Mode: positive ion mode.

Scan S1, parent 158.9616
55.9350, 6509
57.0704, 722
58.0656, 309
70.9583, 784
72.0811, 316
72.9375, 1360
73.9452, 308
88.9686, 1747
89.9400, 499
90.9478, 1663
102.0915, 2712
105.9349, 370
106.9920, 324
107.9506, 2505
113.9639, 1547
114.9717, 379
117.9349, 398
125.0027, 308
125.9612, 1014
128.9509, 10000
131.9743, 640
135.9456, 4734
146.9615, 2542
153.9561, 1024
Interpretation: Reads as inorganic or metal-containing ion. tR 3.6 min.

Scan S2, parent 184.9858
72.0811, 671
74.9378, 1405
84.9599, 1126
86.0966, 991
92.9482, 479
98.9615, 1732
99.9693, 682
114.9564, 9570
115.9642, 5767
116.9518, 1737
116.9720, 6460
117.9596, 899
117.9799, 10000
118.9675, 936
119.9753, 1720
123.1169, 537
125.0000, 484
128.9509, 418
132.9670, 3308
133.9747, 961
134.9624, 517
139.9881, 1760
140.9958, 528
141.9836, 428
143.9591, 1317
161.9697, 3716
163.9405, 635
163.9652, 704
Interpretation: Reads as inorganic or metal-containing ion. tR 3.6 min.

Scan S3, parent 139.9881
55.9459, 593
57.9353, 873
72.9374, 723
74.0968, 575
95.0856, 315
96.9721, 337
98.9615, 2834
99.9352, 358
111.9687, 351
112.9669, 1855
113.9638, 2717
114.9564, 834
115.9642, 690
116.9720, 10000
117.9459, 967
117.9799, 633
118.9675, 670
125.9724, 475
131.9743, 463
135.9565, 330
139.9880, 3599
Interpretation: Reads as inorganic or metal-containing ion. tR 3.6 min.

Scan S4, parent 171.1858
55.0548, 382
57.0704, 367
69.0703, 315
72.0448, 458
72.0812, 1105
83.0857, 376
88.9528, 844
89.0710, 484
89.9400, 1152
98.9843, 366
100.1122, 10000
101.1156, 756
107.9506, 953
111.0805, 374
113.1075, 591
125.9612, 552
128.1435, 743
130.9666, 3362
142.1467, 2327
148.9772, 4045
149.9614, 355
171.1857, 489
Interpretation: Ion C10H23N2+, likely [M+H]+ of C10H22N2; structure open. tR 3.7 min.
Annotated peaks: 171.1857 = precursor; 128.1435 = C8H18N+; 113.1075 = C6H13N2+; 100.1122 = C6H14N+; 72.0812 = C4H10N+

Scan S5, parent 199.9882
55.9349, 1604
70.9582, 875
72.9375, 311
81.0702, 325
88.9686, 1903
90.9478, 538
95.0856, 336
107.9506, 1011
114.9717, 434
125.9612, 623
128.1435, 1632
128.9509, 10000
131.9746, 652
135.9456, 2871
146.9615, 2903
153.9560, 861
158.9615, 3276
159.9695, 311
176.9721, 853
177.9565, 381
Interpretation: Reads as inorganic or metal-containing ion. tR 3.7 min.

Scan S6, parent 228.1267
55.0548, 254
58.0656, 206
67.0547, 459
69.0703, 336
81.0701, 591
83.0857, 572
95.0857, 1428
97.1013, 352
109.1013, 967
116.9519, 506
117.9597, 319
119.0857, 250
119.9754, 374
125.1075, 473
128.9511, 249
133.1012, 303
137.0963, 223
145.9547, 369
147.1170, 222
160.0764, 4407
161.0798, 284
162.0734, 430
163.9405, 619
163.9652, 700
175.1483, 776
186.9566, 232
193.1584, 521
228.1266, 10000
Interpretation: Low-mass fragments fit 147.1170 C11H15+, 133.1012 C10H13+, 125.1075 C7H13N2+, 119.0857 C9H11+, 109.1013 C8H13+, 97.1013 C7H13+, 95.0857 C7H11+, 83.0857 C6H11+, 81.0701 C6H9+, 69.0703 C5H9+, 67.0547 C5H7+. Formula: undetermined. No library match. tR 3.7 min.

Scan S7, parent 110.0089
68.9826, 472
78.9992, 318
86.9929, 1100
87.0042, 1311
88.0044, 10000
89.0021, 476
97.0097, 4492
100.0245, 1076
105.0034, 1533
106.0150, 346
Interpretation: Reads as magnesium adduct ion (MgC3H4NO2+). This scan alone may not settle the call. tR 3.7 min.

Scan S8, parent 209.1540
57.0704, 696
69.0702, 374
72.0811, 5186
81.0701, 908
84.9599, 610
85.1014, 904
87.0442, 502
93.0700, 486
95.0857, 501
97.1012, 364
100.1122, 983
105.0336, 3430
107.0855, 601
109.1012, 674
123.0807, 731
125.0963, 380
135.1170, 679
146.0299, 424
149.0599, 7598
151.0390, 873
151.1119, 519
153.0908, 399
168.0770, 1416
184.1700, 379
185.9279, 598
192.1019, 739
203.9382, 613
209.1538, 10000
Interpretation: Composition C13H21O2+; not identified further. This scan alone may not settle the call. tR 3.7 min.

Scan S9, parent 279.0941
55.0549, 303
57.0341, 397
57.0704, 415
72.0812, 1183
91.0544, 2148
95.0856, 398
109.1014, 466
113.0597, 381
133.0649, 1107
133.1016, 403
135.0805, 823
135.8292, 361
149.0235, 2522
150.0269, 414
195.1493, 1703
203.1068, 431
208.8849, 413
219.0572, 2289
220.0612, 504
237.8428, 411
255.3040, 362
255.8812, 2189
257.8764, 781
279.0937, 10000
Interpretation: Low-mass fragments fit 113.0597 C6H9O2+, 95.0856 C7H11+, 91.0544 C7H7+, 72.0812 C4H10N+, 57.0704 C4H9+. Often a marker: 91.0544 (benzyl or tropylium); isomers are possible. Formula: undetermined. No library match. tR 3.7 min.

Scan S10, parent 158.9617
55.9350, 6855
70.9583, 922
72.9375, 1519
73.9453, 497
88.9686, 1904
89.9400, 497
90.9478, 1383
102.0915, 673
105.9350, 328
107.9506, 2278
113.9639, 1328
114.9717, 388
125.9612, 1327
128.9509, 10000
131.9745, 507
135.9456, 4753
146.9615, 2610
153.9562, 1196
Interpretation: Reads as inorganic or metal-containing ion. tR 3.8 min.

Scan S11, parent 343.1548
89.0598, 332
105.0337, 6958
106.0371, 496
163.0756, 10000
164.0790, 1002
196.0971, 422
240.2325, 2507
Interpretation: [M+H]+ of C20H22O5; best candidate, uncertain: Di(propylene glycol) dibenzoate, CC(COCC(C)OC(=O)c1ccccc1)OC(=O)c1ccccc1. tR 3.8 min.
Annotated peaks: 163.0756 = C10H11O2+; 105.0337 = C7H5O+
Candidates for C20H22O5 [M+H]+, with the chance of each: Di(propylene glycol) dibenzoate, CC(COCC(C)OC(=O)c1ccccc1)OC(=O)c1ccccc1 (0.59); 2-(2-benzoyloxypropoxy)propyl benzoate, CC(COC(=O)c1ccccc1)OCC(C)OC(=O)c1ccccc1 (0.11); 3-(3-benzoyloxypropoxy)propyl benzoate, O=C(OCCCOCCCOC(=O)c1ccccc1)c1ccccc1 (0.10); 2-(1-benzoyloxypropan-2-yloxy)propyl benzoate, CC(COC(=O)c1ccccc1)OC(C)COC(=O)c1ccccc1 (0.09); something else (0.11)

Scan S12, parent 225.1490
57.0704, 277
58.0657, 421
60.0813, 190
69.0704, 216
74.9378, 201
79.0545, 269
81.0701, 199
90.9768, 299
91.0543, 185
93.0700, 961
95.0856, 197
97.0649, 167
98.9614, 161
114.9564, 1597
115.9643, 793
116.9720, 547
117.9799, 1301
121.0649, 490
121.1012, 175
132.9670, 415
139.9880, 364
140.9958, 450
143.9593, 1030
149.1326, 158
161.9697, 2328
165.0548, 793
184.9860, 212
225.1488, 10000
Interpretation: Ion formula probably C13H21O3+. This ion alone may not settle the call. tR 3.8 min.

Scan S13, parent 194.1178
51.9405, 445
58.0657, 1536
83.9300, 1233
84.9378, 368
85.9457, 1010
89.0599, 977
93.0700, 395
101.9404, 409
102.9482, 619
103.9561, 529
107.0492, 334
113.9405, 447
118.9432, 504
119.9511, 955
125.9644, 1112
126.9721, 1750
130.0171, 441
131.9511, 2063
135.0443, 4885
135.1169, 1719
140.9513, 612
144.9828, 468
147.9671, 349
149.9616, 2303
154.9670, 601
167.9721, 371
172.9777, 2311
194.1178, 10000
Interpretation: Ion formula probably C11H16NO2+. This scan alone may not settle the call. tR 3.8 min.

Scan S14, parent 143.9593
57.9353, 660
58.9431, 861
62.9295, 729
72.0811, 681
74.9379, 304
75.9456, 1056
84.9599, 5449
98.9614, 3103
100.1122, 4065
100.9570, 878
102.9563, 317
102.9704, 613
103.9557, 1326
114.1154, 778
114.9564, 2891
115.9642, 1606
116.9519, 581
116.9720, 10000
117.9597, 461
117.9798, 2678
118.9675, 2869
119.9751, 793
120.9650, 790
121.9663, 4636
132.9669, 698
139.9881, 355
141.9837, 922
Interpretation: Reads as inorganic or metal-containing ion. tR 3.8 min.

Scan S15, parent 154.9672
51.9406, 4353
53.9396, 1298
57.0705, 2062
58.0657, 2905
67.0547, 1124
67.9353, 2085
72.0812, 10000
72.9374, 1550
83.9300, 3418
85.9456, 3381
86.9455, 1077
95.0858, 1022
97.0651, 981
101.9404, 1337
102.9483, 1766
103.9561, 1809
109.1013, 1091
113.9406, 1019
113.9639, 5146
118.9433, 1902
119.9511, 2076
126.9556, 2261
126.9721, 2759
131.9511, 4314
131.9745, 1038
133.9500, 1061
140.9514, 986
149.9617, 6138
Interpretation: Reads as inorganic or metal-containing ion. tR 3.9 min.

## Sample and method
Organism: Mus musculus
Instrument: Q Exactive
Study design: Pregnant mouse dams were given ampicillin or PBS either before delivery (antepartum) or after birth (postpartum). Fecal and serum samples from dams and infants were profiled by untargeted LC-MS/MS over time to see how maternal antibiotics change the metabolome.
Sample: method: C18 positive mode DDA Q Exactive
Title: Maternal Infant Mouse Antibiotics
MassIVE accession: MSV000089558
